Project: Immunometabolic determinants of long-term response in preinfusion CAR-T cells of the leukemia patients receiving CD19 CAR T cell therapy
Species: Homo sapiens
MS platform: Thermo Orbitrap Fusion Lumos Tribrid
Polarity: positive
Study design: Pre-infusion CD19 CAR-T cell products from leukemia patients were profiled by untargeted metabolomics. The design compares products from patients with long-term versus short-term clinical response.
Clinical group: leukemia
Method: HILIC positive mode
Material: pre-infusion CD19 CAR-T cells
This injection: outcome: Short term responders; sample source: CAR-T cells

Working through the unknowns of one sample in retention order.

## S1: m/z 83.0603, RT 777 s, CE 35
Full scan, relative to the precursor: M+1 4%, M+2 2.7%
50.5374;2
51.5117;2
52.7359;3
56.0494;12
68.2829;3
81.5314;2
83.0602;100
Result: Precursor loses HCN to 56.0494. The ion is C4H7N2+. This scan alone may not settle the call.

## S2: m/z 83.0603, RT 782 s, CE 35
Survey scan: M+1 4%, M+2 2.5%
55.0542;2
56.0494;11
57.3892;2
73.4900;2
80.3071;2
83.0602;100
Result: Precursor loses HCN to 56.0494. Ion C4H7N2+, likely [M+H]+ of C4H6N2; structure open. This scan alone may not settle the call.
Candidates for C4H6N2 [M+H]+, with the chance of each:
  Fomepizole, Cc1cn[nH]c1: 31%
  4-methylimidazole, Cc1cnc[nH]1: 5%
  N-methylpyrazole, Cn1cccn1: 3%
  5-methyl-1H-pyrazole, Cc1ccn[nH]1: 3%
  1-Methylimidazole, Cn1ccnc1: 3%
  something else: 55%

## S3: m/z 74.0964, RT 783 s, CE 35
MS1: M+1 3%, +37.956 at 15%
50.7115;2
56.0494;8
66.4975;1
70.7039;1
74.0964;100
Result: Tentative composition C4H12N+. This scan alone may not settle the call.

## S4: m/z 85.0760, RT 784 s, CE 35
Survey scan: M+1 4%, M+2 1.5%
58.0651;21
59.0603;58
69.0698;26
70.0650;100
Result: Precursor loses HCN to 58.0651. Assigned ions: 59.0603 C2H7N2+, 58.0651 C3H8N+. The ion is C4H9N2+.

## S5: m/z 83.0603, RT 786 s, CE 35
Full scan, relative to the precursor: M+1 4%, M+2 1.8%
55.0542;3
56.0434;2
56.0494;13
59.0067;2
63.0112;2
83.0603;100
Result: Precursor loses HCN to 56.0494. Ion C4H7N2+, likely [M+H]+ of C4H6N2; structure open.
Candidates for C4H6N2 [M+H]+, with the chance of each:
  Fomepizole, Cc1cn[nH]c1: 17%
  1-Methylimidazole, Cn1ccnc1: 6%
  4-methylimidazole, Cc1cnc[nH]1: 4%
  something else: 73%

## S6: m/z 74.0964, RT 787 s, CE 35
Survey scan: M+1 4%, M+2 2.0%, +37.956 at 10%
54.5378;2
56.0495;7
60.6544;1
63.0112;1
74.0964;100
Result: Tentative composition C4H12N+. This scan alone may not settle the call.

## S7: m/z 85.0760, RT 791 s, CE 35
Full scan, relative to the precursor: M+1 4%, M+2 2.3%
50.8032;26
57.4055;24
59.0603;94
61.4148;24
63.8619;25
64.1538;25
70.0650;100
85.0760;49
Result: The ion is C4H9N2+.

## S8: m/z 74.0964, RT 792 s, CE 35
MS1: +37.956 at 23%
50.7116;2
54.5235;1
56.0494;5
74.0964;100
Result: Tentative composition C4H12N+. This scan alone may not settle the call.

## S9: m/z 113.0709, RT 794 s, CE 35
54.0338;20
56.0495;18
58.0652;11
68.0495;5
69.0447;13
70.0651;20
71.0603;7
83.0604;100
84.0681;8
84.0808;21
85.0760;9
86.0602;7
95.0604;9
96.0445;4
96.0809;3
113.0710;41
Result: Precursor loses CH2O to 83.0604. Ion C5H9N2O+, likely [M+H]+ of C5H8N2O; structure open. The spectrum may be mixed.

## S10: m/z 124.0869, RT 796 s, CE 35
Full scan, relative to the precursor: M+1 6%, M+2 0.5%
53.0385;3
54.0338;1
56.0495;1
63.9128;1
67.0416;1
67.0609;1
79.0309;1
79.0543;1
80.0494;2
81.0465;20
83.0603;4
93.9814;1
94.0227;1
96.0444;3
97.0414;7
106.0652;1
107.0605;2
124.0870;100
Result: Precursor loses NH3 to 107.0605. Assigned ions: 107.0605 C6H7N2+, 83.0603 C4H7N2+, 80.0494 C5H6N+, 56.0495 C3H6N+, 53.0385 C4H5+. Ion C6H10N3+, likely [M+H]+ of C6H9N3; structure open.

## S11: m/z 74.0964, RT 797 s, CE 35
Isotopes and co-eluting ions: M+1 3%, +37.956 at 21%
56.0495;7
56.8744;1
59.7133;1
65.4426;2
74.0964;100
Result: Tentative composition C4H12N+. This scan alone may not settle the call.

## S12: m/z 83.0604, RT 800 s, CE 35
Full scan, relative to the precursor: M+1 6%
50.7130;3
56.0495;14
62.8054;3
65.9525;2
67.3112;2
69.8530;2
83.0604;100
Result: Precursor loses HCN to 56.0495. Ion C4H7N2+, likely [M+H]+ of C4H6N2; structure open. This scan alone may not settle the call.
Candidates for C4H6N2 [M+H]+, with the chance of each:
  1-Methylimidazole, Cn1ccnc1: 31%
  4-methylimidazole, Cc1cnc[nH]1: 13%
  Fomepizole, Cc1cn[nH]c1: 5%
  2-Methylimidazole, Cc1ncc[nH]1: 5%
  something else: 46%

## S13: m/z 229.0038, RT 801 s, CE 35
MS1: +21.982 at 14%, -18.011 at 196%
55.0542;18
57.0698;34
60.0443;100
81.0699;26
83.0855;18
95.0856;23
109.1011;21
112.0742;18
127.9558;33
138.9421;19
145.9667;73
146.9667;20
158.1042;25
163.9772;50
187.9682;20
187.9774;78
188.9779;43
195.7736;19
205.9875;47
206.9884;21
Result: Unknown.

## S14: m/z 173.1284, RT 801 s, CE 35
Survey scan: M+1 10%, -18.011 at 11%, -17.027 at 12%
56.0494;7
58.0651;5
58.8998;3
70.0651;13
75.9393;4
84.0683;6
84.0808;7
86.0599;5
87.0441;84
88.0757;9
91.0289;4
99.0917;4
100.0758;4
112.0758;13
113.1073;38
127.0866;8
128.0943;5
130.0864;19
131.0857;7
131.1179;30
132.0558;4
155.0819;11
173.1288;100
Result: Precursor loses C2H2O to 131.1179, C2H4O2 to 113.1073. Main product ions: 131.1179 C6H15N2O+, 113.1073 C6H13N2+, 87.0441 C4H7O2+. [M+H]+ of C8H16N2O2; a weak lead is 1-[4-(2-hydroxyethyl)piperazin-1-yl]ethanone, CC(=O)N1CCN(CCO)CC1 or something close to it.
Candidates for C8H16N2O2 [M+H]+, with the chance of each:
  1-[4-(2-hydroxyethyl)piperazin-1-yl]ethanone, CC(=O)N1CCN(CCO)CC1: 40%
  2-piperazin-1-ylethyl acetate, CC(=O)OCCN1CCNCC1: 11%
  something else: 49%

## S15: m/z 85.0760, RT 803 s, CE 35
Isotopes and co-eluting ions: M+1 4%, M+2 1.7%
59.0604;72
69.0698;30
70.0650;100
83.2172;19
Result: The ion is C4H9N2+. May be an in-source fragment.

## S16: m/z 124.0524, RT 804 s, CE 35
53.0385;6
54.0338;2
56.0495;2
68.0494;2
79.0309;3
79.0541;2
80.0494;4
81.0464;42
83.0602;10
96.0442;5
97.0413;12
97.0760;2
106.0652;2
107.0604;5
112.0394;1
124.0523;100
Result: Precursor loses HNCO to 81.0464. Fragments with one fitting formula: 80.0494 C5H6N+, 79.0541 C6H7+, 54.0338 C3H4N+, 53.0385 C4H5+. The spectrum may be mixed.
